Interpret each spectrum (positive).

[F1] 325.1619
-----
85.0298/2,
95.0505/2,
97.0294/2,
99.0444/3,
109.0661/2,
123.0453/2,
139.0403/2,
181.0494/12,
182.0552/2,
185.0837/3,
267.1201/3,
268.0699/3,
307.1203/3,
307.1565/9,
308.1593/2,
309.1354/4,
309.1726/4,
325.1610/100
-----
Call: Ion C15H26NaO6+, likely [M+Na]+ of C15H26O6; structure open. Retention time: 1.6 min.

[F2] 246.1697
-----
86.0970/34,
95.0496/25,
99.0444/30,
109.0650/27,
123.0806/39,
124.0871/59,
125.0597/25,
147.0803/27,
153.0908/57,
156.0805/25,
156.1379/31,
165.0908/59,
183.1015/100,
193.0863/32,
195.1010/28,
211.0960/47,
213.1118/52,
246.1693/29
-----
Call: The ion is C12H24NO4+. Retention time: 1.6 min.

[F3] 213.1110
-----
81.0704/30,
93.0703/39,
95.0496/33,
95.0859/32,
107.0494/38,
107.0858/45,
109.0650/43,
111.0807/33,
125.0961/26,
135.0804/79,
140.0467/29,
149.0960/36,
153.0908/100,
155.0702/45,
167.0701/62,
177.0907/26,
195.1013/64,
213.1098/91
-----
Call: Precursor loses H2O to 195.1013, 2 H2O to 177.0907, C2H6O to 167.0701. Ranked ion formulas (unconfirmed): C11H17O4+ (score 0.89, explains 96%). Under C11H17O4+: main product ions: 195.1013 C11H15O3+, 177.0907 C11H13O2+, 167.0701 C9H11O3+, 155.0702 C8H11O3+, 111.0807 C7H11O+, 109.0650 C7H9O+, 107.0858 C8H11+, 107.0494 C7H7O+, 95.0859 C7H11+, 95.0496 C6H7O+, 93.0703 C7H9+, 81.0704 C6H9+. Retention time: 1.7 min.

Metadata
Listed for the study as a whole: Homo sapiens, environmental samples
Mass spectrometer: Orbitrap (Q-Exactive)
Preparation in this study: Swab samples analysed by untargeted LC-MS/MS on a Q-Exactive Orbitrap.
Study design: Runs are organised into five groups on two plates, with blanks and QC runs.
Sample: material: swab
